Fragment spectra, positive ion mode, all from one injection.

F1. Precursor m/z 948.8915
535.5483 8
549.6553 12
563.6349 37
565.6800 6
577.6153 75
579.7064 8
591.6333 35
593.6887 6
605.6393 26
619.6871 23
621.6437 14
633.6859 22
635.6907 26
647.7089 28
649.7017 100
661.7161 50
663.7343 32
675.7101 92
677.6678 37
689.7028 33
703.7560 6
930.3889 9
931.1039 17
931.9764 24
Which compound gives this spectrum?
Tentative composition C60H118NO6+. RT 30.8 min.

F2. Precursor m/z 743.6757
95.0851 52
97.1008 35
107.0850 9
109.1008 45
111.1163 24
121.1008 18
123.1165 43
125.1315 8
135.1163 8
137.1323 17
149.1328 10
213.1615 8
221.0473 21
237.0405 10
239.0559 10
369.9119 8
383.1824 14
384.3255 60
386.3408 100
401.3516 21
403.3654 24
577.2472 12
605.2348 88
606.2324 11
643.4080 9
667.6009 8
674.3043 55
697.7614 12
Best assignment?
Fragments with one fitting formula: 137.1323 C10H17+, 135.1163 C10H15+, 125.1315 C9H17+, 123.1165 C9H15+, 121.1008 C9H13+, 111.1163 C8H15+, 109.1008 C8H13+, 107.0850 C8H11+, 97.1008 C7H13+, 95.0851 C7H11+. RT 30.7 min.

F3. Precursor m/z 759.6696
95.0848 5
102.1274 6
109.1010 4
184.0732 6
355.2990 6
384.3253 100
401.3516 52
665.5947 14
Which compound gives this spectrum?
Fragments with one fitting formula: 102.1274 C6H16N+, 95.0848 C7H11+. Candidate ion formulas, none certain: C46H87N4O4+ (score 0.12, explains 68%); C44H92N2O5P+ (score 0.10, explains 71%). RT 30.8 min.

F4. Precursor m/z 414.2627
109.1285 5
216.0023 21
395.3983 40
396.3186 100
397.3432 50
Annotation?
Ion formula C25H36NO4+; adduct and structure open. A better scan would help confirm this. Some main peaks are unassigned, so the spectrum may be mixed. RT 31.1 min.

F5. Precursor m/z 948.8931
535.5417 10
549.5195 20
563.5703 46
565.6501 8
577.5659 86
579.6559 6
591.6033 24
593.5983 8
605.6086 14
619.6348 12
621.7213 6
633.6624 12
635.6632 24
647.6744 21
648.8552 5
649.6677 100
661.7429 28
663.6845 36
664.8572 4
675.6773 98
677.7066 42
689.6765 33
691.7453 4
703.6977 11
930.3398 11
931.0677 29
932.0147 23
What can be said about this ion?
Tentative composition C60H118NO6+. RT 30.9 min.

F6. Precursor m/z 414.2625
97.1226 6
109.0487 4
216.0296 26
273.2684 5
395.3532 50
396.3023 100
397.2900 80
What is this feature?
Ion formula C25H36NO4+; adduct and structure open. A better scan would help confirm this. Some main peaks are unassigned, so the spectrum may be mixed. RT 30.7 min.

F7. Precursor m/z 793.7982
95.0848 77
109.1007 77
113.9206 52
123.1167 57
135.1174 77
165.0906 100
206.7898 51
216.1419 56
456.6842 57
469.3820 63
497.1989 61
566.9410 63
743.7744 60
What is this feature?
Tentative composition C52H105O4+. A better scan would help confirm this. RT 30.7 min.

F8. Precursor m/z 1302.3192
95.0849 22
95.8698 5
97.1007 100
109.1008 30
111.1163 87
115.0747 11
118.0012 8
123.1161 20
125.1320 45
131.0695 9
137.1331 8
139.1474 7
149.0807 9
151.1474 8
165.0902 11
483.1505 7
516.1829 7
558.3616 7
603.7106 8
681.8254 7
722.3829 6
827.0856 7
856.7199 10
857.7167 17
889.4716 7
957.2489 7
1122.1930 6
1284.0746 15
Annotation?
Fragments with one fitting formula: 151.1474 C11H19+, 149.0807 C6H13O4+, 139.1474 C10H19+, 125.1320 C9H17+, 123.1161 C9H15+, 111.1163 C8H15+, 109.1008 C8H13+, 97.1007 C7H13+, 95.0849 C7H11+. RT 31.0 min.

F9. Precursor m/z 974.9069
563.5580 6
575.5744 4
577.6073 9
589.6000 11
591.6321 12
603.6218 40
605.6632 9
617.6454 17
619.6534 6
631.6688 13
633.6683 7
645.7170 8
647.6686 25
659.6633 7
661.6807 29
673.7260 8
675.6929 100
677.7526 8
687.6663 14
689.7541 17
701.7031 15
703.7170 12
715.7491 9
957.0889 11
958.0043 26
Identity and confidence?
Tentative composition C62H120NO6+. RT 30.7 min.

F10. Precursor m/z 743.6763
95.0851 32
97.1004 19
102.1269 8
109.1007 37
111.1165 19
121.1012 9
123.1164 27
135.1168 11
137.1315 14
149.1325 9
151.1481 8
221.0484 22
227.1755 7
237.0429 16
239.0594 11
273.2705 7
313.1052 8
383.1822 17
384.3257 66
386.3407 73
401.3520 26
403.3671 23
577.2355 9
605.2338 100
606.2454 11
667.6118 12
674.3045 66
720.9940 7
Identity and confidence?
Tentative composition C49H88N2NaO+. A better scan would help confirm this. RT 30.9 min.
Assigned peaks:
403.3671 C26H47N2O+
401.3520 C26H45N2O+
386.3407 C26H44NO+
384.3257 C26H42NO+
151.1481 C11H19+
149.1325 C11H17+
137.1315 C10H17+
135.1168 C10H15+
123.1164 C9H15+
121.1012 C9H13+
111.1165 C8H15+
109.1007 C8H13+
102.1269 C6H16N+
97.1004 C7H13+
95.0851 C7H11+

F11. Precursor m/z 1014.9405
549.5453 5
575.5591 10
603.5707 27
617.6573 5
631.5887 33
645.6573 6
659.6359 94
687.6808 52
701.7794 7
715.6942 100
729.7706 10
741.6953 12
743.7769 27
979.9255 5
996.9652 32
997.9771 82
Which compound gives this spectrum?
Tentative composition C65H124NO6+. A better scan would help confirm this. RT 31.0 min.

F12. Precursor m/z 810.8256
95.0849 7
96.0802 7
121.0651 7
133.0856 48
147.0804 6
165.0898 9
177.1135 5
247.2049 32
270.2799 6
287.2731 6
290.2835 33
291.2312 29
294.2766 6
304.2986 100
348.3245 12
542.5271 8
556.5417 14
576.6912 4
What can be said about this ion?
Tentative composition C52H108NO4+. Another ion of the same compound would help confirm this. RT 30.7 min.
Assigned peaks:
348.3245 C23H42NO+
304.2986 C21H38N+
290.2835 C20H36N+
287.2731 C21H35+
247.2049 C17H27O+
121.0651 C8H9O+
95.0849 C7H11+

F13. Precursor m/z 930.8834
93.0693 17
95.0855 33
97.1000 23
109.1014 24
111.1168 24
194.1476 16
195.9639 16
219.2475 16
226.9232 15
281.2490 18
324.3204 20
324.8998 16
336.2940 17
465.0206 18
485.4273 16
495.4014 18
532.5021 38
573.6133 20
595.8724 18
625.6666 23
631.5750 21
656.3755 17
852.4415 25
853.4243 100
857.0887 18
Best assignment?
Tentative composition C60H116NO5+. A better scan would help confirm this. RT 30.9 min.

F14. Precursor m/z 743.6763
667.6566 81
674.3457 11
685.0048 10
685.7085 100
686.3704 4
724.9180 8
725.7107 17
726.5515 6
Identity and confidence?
Ion formula C49H88N2NaO+; adduct and structure open. A better scan would help confirm this. RT 30.9 min.

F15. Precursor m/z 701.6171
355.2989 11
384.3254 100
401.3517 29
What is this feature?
Tentatively CCCCCCC(O)CCCCCCCCCCC(=O)NCc1cccc(CNC(=O)CCCCCCCCCCC(O)CCCCCC)c1 or a related isomer (C44H80N2O4, [M+H]+). RT 30.9 min.
Ranked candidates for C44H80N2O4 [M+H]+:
CCCCCCC(O)CCCCCCCCCCC(=O)NCc1cccc(CNC(=O)CCCCCCCCCCC(O)CCCCCC)c1: 53%
other: 47%
Assigned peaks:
401.3517 C26H45N2O+
384.3254 C26H42NO+
355.2989 C25H39O+

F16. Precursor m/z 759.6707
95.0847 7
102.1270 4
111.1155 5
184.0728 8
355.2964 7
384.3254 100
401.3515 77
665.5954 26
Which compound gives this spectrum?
Fragments with one fitting formula: 95.0847 C7H11+. Candidate ion formulas, none certain: C44H92N2O5P+ (score 0.22, explains 65%). RT 30.9 min.

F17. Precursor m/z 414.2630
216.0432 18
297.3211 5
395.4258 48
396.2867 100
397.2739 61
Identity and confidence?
Ion formula C25H36NO4+; adduct and structure open. A better scan would help confirm this. Some main peaks are unassigned, so the spectrum may be mixed. RT 30.9 min.

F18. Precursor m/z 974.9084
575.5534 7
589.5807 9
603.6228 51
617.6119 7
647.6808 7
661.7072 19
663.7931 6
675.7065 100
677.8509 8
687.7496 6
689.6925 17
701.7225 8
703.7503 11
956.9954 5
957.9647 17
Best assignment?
Tentative composition C62H120NO6+. RT 30.9 min.

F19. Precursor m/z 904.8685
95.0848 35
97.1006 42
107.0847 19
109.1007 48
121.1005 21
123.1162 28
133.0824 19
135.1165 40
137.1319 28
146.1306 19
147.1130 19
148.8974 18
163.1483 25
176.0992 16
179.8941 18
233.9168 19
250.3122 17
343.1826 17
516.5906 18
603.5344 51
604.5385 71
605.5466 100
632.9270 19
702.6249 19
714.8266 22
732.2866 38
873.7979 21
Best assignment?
Fragments with one fitting formula: 137.1319 C10H17+, 135.1165 C10H15+, 123.1162 C9H15+, 121.1005 C9H13+, 109.1007 C8H13+, 107.0847 C8H11+, 97.1006 C7H13+, 95.0848 C7H11+. RT 31.0 min.

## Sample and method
Source given for the study: soil microbial community
MS platform: LTQ Orbitrap Velos Pro
Sample: treatment: rewetting with water to 19% gravimetric water; material: arid grassland soil; method: LC-MS/MS positive mode, reversed-phase lipidomics; time: 20 min after wet-up
Data set: Influence of drought and wet-up on the soil lipidome (PNNL Soils SFA)
